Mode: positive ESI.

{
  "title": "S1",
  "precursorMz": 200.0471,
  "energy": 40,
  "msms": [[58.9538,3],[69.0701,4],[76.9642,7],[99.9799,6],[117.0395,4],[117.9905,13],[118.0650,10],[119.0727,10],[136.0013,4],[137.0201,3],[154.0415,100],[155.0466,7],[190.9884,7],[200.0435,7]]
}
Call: Tentatively Fenclonine, NC(Cc1ccc(Cl)cc1)C(=O)O (C9H10ClNO2, [M+H]+). RT 331 s.
Peaks: 154.0415 = C8H9ClN+; 119.0727 = C8H9N+•; 118.0650 = C8H8N+
Structure candidates for C9H10ClNO2 [M+H]+, most likely first: Fenclonine, NC(Cc1ccc(Cl)cc1)C(=O)O (54%); 2-Chloro-phenylalanine, NC(Cc1ccccc1Cl)C(=O)O (7%); 3-chloro-phenylalanine, NC(Cc1cccc(Cl)c1)C(=O)O (5%); none of these (34%)

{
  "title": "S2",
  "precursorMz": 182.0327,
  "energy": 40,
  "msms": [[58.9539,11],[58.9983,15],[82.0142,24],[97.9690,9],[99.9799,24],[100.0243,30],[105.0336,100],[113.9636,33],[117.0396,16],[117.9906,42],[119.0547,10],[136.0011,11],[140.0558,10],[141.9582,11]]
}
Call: Unknown. RT 331 s.

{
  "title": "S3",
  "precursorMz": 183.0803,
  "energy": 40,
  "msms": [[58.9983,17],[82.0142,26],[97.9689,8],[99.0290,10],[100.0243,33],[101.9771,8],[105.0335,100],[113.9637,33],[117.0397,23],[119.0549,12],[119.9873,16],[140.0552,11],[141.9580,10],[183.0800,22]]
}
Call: [M+H]+ of C13H10O, probably Benzophenone, O=C(c1ccccc1)c1ccccc1. Much of the strong signal is not assigned to this ion. The spectrum may be mixed. RT 331 s.

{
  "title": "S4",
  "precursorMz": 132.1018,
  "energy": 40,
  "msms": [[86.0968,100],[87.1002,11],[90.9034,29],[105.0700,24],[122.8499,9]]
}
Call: Likely formula C6H13NO2 ([M+H]+, ion C6H14NO2+). RT 331 s.
Peaks: 86.0968 = C5H12N+
Structure candidates for C6H13NO2 [M+H]+, most likely first: Leucine, CC(C)CC(N)C(=O)O (27%); Isoleucine, CCC(C)C(N)C(=O)O (4%); none of these (69%)

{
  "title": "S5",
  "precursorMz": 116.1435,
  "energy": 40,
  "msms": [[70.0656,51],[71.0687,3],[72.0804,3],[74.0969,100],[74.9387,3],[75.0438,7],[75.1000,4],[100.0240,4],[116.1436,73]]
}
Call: Likely formula C7H17N ([M+H]+, ion C7H18N+). RT 331 s.
Peaks: 116.1436 = precursor; 74.0969 = C4H12N+

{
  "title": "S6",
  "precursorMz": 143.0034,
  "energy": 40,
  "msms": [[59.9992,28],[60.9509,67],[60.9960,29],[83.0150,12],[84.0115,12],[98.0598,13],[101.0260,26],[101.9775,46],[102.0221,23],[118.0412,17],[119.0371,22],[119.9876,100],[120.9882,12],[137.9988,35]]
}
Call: Unassigned. The spectrum may be mixed. RT 331 s.

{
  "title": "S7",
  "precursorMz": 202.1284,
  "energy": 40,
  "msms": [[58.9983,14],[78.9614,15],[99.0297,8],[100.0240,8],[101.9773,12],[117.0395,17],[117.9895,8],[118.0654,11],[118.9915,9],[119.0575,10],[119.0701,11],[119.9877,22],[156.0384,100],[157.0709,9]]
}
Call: Unknown. RT 331 s.

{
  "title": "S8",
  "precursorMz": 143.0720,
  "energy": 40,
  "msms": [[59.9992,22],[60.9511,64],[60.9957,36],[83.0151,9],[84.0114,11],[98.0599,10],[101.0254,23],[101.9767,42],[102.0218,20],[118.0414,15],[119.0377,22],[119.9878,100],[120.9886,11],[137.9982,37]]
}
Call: No annotation. The spectrum may be mixed. RT 332 s.

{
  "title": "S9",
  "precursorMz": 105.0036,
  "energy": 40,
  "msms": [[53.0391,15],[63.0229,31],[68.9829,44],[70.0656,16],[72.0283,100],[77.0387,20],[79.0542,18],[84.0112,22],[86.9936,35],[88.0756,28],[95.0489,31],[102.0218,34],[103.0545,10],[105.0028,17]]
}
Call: Losses from the precursor: H2O to 86.9936, 2 H2O to 68.9829. The spectrum may be mixed. RT 331 s.

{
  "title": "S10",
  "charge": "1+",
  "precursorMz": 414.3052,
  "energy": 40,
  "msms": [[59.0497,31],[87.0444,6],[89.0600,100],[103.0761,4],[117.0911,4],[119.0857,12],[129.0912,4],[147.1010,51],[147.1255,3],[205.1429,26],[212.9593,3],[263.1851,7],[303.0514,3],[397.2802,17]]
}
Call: Likely formula C19H40O8 ([M+NH4]+, ion C19H44NO8+). RT 331 s.
Peaks: 397.2802 = C19H41O8+; 205.1429 = C10H21O4+; 147.1010 = C7H15O3+; 119.0857 = C9H11+; 103.0761 = C5H11O2+; 89.0600 = C4H9O2+; 87.0444 = C4H7O2+; 59.0497 = C3H7O+

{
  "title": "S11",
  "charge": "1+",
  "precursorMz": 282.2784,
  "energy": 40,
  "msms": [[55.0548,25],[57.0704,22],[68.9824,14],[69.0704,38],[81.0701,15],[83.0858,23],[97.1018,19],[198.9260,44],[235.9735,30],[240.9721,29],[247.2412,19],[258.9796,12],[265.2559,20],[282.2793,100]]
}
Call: The ion is C18H36NO+. RT 331 s.
Peaks: 282.2793 = precursor; 97.1018 = C7H13+; 83.0858 = C6H11+; 81.0701 = C6H9+; 69.0704 = C5H9+; 57.0704 = C4H9+; 55.0548 = C4H7+

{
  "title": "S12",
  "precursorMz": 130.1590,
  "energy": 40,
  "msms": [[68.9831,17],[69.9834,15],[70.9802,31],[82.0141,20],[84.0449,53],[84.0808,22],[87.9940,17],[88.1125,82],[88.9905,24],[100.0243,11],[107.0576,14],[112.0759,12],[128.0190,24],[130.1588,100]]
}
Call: Ion formula probably C8H20N+. The spectrum may be mixed. RT 331 s.

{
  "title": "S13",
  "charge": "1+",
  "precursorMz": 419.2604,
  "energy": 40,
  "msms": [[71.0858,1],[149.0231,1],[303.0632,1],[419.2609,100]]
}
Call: Ion formula probably C19H40NaO8+. This ion alone may not settle the call. RT 331 s.

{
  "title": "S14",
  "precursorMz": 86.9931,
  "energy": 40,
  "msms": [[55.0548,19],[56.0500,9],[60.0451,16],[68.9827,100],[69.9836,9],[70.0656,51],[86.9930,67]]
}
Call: Losses from the precursor: H2O to 68.9827. RT 331 s.

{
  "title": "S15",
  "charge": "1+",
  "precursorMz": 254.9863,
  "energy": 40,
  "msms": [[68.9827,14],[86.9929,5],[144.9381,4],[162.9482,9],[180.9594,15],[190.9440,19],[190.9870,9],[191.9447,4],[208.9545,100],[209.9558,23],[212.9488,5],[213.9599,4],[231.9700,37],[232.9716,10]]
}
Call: Likely inorganic or metal-containing ion. RT 331 s.

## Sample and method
Organism or sample type: Homo sapiens
Mass spectrometer: Thermo Orbitrap Exploris 120
Sample metadata: material: whole blood; method: positive ion mode, C18; chromatography: Reversed phase; ACQUITY UPLC BEH C18 (100 x 2.1mm,1.7um)
Data set: Metabolomics characterization of blood samples from patients with maple syrup urine disease (MSUD) in comparison to healthy controls
